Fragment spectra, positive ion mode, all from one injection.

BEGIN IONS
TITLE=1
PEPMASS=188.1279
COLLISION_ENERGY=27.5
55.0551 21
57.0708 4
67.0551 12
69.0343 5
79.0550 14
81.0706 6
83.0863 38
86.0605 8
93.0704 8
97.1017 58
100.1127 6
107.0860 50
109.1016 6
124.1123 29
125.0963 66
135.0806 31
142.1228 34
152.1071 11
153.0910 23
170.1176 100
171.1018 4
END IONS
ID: [M+H]+ of C9H17NO3; best candidate, uncertain: 9-amino-9-oxononanoic acid, NC(=O)CCCCCCCC(=O)O. Likely class: Fatty Acyls.
Peak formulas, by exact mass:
  171.1018: C9H15O3+ (loss of NH3)
  170.1176: C9H16NO2+ (loss of H2O)
  153.0910: C9H13O2+ (loss of H2O + NH3)
  152.1071: C9H14NO+ (loss of 2 H2O)
  142.1228: C8H16NO+ (loss of CH2O2)
  135.0806: C9H11O+ (loss of 2 H2O + NH3)
  125.0963: C8H13O+ (loss of CH5NO2)
  124.1123: C8H14N+ (loss of CH2O2 + H2O)
  109.1016: C8H13+ (loss of CH5NO3)
  107.0860: C8H11+ (loss of CH7NO3)
  100.1127: C6H14N+ (loss of C3H4O3)
  97.1017: C7H13+ (loss of C2H5NO3)
  93.0704: C7H9+ (loss of C2H9NO3)
  86.0605: C4H8NO+
  83.0863: C6H11+
  81.0706: C6H9+
  79.0550: C6H7+
  69.0343: C4H5O+
  67.0551: C5H7+
  57.0708: C4H9+
  55.0551: C4H7+
Ranked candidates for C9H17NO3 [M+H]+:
  9-amino-9-oxononanoic acid, NC(=O)CCCCCCCC(=O)O 52%
  8-amino-7-oxononanoic acid, CC(N)C(=O)CCCCCC(=O)O 7%
  8-amino-2-methyl-8-oxooctanoic acid, CC(CCCCCC(N)=O)C(=O)O 5%
  none of these 36%

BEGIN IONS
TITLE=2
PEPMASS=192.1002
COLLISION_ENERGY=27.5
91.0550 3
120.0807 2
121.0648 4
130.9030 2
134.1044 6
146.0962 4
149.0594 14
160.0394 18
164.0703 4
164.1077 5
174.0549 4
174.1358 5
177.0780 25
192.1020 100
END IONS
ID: Precursor loses C2H4 to 164.0703. Fragments with one fitting formula: 146.0962 C10H12N+, 121.0648 C8H9O+, 120.0807 C8H10N+.

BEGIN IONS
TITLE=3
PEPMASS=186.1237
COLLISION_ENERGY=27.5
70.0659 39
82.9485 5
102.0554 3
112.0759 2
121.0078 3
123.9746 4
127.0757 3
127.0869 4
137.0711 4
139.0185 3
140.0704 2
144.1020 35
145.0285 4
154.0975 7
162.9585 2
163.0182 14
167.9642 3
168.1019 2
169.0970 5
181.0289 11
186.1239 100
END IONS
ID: Likely formula C8H15N3O2 ([M+H]+, ion C8H16N3O2+).
Peak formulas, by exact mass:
  186.1239: precursor
  169.0970: C8H13N2O2+ (loss of NH3)
  154.0975: C7H12N3O+ (loss of CH4O)
  144.1020: C7H14NO2+ (loss of CH2N2)
  140.0704: C7H10NO2+ (loss of CH6N2)
  137.0711: C7H9N2O+ (loss of CH7NO)
  127.0869: C6H11N2O+ (loss of C2H5NO)
  127.0757: C7H11O2+ (loss of CH5N3)
  112.0759: C6H10NO+ (loss of C2H6N2O)
  102.0554: C4H8NO2+ (loss of C4H8N2)
  70.0659: C4H8N+

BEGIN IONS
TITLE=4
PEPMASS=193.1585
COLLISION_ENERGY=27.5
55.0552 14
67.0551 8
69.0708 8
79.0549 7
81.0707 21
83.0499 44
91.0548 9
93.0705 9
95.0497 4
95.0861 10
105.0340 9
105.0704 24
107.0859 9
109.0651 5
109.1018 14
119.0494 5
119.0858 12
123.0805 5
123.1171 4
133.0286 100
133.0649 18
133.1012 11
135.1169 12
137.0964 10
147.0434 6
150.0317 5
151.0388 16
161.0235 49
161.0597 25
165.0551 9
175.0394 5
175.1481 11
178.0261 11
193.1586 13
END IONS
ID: Likely formula C13H20O ([M+H]+, ion C13H21O+).

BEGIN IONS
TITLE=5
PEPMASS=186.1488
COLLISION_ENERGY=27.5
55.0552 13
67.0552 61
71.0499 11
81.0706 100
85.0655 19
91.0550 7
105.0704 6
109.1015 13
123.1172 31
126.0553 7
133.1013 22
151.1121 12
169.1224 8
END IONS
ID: Likely formula C10H16O2 ([M+NH4]+, ion C10H20NO2+).
Peak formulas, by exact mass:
  169.1224: C10H17O2+ (loss of NH3)
  151.1121: C10H15O+ (loss of H2O + NH3)
  133.1013: C10H13+ (loss of 2 H2O + NH3)
  123.1172: C9H15+ (loss of CH5NO2)
  109.1015: C8H13+ (loss of C2H7NO2)
  105.0704: C8H9+ (loss of C2H11NO2)
  91.0550: C7H7+ (loss of C3H13NO2)
  85.0655: C5H9O+
  81.0706: C6H9+
  71.0499: C4H7O+
  67.0552: C5H7+
  55.0552: C4H7+

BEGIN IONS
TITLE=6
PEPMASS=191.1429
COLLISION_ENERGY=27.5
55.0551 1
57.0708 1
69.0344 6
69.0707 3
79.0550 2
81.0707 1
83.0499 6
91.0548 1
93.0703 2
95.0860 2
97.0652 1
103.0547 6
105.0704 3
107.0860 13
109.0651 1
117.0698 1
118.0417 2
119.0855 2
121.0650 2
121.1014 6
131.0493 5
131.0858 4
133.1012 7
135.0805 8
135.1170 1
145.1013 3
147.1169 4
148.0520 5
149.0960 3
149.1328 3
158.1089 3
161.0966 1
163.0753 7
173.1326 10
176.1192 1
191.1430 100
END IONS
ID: Likely formula C13H18O ([M+H]+, ion C13H19O+).
Peak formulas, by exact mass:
  191.1430: precursor
  173.1326: C13H17+ (loss of H2O)
  161.0966: C11H13O+ (loss of C2H6)
  158.1089: C12H14+•
  149.1328: C11H17+ (loss of C2H2O)
  149.0960: C10H13O+ (loss of C3H6)
  147.1169: C11H15+ (loss of C2H4O)
  145.1013: C11H13+ (loss of C2H6O)
  135.1170: C10H15+ (loss of C3H4O)
  135.0805: C9H11O+ (loss of C4H8)
  133.1012: C10H13+ (loss of C3H6O)
  131.0858: C10H11+ (loss of C3H8O)
  121.1014: C9H13+ (loss of C4H6O)
  121.0650: C8H9O+ (loss of C5H10)
  119.0855: C9H11+ (loss of C4H8O)
  117.0698: C9H9+ (loss of C4H10O)
  109.0651: C7H9O+ (loss of C6H10)
  107.0860: C8H11+ (loss of C5H8O)
  105.0704: C8H9+ (loss of C5H10O)
  103.0547: C8H7+ (loss of C5H12O)
  97.0652: C6H9O+ (loss of C7H10)
  95.0860: C7H11+ (loss of C6H8O)
  93.0703: C7H9+ (loss of C6H10O)
  91.0548: C7H7+
  83.0499: C5H7O+
  81.0707: C6H9+
  79.0550: C6H7+
  69.0707: C5H9+
  69.0344: C4H5O+
  57.0708: C4H9+
  55.0551: C4H7+
Ranked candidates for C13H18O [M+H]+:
  4-[(E)-but-2-enylidene]-3,5,5-trimethylcyclohex-2-en-1-one, CC=CC=C1C(C)=CC(=O)CC1(C)C 28%
  Damascenone, CC=CC(=O)C1=C(C)C=CCC1(C)C 26%
  1,5,9-trimethylbicyclo[4.3.1]deca-4,8-dien-3-one, CC1=CC(=O)CC2(C)CC1CC=C2C 4%
  4,8,8a-trimethyl-1,4a,5,6-tetrahydronaphthalen-2-one, CC1=CC(=O)CC2(C)C(C)=CCCC12 4%
  5,5,7-trimethyl-3,4,4a,6-tetrahydronaphthalen-2-one, CC1=CC2=CC(=O)CCC2C(C)(C)C1 3%
  none of these 35%

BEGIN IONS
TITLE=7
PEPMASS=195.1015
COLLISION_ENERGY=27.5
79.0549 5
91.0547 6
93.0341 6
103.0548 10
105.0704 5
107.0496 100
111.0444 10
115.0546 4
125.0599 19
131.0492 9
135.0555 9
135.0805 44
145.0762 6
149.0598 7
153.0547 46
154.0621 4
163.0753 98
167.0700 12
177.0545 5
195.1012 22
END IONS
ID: [M+H]+ of C11H14O3; best candidate, uncertain: 2,6-Dimethoxy-4-(1-propenyl)phenol, CC=Cc1cc(OC)c(O)c(OC)c1.
Peak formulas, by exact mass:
  195.1012: precursor
  167.0700: C9H11O3+ (loss of C2H4)
  163.0753: C10H11O2+ (loss of CH4O)
  153.0547: C8H9O3+ (loss of C3H6)
  149.0598: C9H9O2+ (loss of C2H6O)
  135.0805: C9H11O+ (loss of C2H4O2)
  131.0492: C9H7O+ (loss of C2H8O2)
  125.0599: C7H9O2+ (loss of C4H6O)
  115.0546: C9H7+ (loss of C2H8O3)
  111.0444: C6H7O2+ (loss of C5H8O)
  107.0496: C7H7O+ (loss of C4H8O2)
  105.0704: C8H9+ (loss of C3H6O3)
  103.0548: C8H7+ (loss of C3H8O3)
  93.0341: C6H5O+
  91.0547: C7H7+
  79.0549: C6H7+
Ranked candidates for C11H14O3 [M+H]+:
  2,6-Dimethoxy-4-(1-propenyl)phenol, CC=Cc1cc(OC)c(O)c(OC)c1 69%
  COc1cc2c(c(OC)c1O)CCC2 4%
  none of these 27%

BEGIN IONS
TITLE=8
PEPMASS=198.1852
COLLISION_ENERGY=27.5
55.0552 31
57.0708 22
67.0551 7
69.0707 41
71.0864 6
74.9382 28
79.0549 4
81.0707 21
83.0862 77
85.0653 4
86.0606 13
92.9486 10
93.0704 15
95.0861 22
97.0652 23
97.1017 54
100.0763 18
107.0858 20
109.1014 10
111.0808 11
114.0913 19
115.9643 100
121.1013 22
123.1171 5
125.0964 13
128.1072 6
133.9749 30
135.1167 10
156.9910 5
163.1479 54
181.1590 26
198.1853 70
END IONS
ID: The ion is C12H24NO+.
Peak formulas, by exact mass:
  198.1853: precursor
  181.1590: C12H21O+ (loss of NH3)
  163.1479: C12H19+ (loss of H2O + NH3)
  135.1167: C10H15+ (loss of C2H9NO)
  128.1072: C7H14NO+ (loss of C5H10)
  125.0964: C8H13O+ (loss of C4H11N)
  123.1171: C9H15+ (loss of C3H9NO)
  121.1013: C9H13+ (loss of C3H11NO)
  114.0913: C6H12NO+ (loss of C6H12)
  111.0808: C7H11O+ (loss of C5H13N)
  109.1014: C8H13+ (loss of C4H11NO)
  107.0858: C8H11+ (loss of C4H13NO)
  100.0763: C5H10NO+ (loss of C7H14)
  97.1017: C7H13+
  97.0652: C6H9O+
  95.0861: C7H11+
  93.0704: C7H9+
  86.0606: C4H8NO+
  85.0653: C5H9O+
  83.0862: C6H11+
  81.0707: C6H9+
  79.0549: C6H7+
  71.0864: C5H11+
  69.0707: C5H9+
  67.0551: C5H7+
  57.0708: C4H9+
  55.0552: C4H7+

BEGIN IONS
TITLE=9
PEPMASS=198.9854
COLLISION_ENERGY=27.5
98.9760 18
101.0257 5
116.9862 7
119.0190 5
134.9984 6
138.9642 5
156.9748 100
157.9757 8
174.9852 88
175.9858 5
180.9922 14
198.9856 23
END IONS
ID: Reads as inorganic or metal-containing ion.

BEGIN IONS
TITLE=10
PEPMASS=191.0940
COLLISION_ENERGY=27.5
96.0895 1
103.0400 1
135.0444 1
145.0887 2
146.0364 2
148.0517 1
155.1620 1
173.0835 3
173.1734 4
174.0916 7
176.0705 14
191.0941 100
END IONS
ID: Precursor loses H2O to 173.0835, C2H7N to 146.0364, CH2O2 to 145.0887.

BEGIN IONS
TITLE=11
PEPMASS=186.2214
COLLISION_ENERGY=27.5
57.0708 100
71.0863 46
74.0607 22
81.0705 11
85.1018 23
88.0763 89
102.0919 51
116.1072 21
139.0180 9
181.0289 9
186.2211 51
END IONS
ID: Ion formula probably C12H28N+. The call may need more than this one scan.

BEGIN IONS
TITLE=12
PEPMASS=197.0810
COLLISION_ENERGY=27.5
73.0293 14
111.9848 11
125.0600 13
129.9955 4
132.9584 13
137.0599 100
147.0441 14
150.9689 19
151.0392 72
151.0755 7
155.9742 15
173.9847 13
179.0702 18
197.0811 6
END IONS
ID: Likely formula C10H12O4 ([M+H]+, ion C10H13O4+).
Peak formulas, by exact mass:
  197.0811: precursor
  179.0702: C10H11O3+ (loss of H2O)
  151.0755: C9H11O2+ (loss of CH2O2)
  151.0392: C8H7O3+ (loss of C2H6O)
  147.0441: C9H7O2+ (loss of CH6O2)
  137.0599: C8H9O2+ (loss of C2H4O2)
  125.0600: C7H9O2+ (loss of C3H4O2)
  73.0293: C3H5O2+
Ranked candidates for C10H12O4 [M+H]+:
  4Hydroxy3MEthoxyPhenylPropionic acid, COc1cc(CCC(=O)O)ccc1O 7%
  3-(3-hydroxy-5-methoxyphenyl)propanoic acid, COc1cc(O)cc(CCC(=O)O)c1 5%
  1-(2,4-dihydroxy-6-methylphenyl)-2-methoxyethanone, COCC(=O)c1c(C)cc(O)cc1O 4%
  none of these 84%

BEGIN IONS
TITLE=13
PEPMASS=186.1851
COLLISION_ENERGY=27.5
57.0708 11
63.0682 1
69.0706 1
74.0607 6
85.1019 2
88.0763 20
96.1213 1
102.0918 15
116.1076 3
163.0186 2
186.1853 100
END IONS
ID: Likely undecanamide, CCCCCCCCCCC(N)=O or a close isomer (C11H23NO, [M+H]+). Likely class: Fatty Acyls.
Peak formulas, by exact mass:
  186.1853: precursor
  116.1076: C6H14NO+ (loss of C5H10)
  102.0918: C5H12NO+ (loss of C6H12)
  88.0763: C4H10NO+ (loss of C7H14)
  85.1019: C6H13+
  74.0607: C3H8NO+
  69.0706: C5H9+
  57.0708: C4H9+
Ranked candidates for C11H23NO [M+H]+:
  undecanamide, CCCCCCCCCCC(N)=O 71%
  none of these 29%

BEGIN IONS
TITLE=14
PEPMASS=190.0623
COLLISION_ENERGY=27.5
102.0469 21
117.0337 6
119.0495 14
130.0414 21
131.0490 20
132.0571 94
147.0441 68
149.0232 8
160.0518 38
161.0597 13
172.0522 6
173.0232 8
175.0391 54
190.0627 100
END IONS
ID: Likely calcium adduct ion: CaC5H14N2O3+.

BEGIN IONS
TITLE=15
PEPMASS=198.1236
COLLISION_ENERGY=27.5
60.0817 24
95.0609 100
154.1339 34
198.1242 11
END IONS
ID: Likely Hercynine, C[N+](C)(C)C(Cc1cnc[nH]1)C(=O)[O-] (C9H15N3O2, [M+H]+). Likely class: Carboxylic acids and derivatives.
Peak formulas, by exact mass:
  198.1242: precursor
  154.1339: C8H16N3+ (loss of CO2)
  95.0609: C5H7N2+
  60.0817: C3H10N+ protonated trimethylamine
Ranked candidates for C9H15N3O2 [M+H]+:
  Hercynine, C[N+](C)(C)C(Cc1cnc[nH]1)C(=O)[O-] 70%
  none of these 30%

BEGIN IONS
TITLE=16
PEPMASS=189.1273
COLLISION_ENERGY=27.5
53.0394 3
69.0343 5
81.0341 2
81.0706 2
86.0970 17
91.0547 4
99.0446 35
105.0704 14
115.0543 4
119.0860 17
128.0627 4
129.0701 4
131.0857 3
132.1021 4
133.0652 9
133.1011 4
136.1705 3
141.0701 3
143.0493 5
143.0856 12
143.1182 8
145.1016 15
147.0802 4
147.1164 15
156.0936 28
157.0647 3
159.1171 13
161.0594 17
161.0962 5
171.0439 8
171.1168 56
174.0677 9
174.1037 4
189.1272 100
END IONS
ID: Precursor loses H2O to 171.1168, CH2O to 159.1171, C2H2O to 147.1164, C2H6O to 143.0856. Fragments with one fitting formula: 171.1168 C13H15+, 159.1171 C12H15+, 147.1164 C11H15+, 145.1016 C11H13+, 143.0856 C11H11+, 133.1011 C10H13+, 131.0857 C10H11+, 129.0701 C10H9+, 119.0860 C9H11+, 115.0543 C9H7+, 105.0704 C8H9+, 91.0547 C7H7+.

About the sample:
Species named by the depositors: Coptis chinensis
MS platform: Q Exactive
Title: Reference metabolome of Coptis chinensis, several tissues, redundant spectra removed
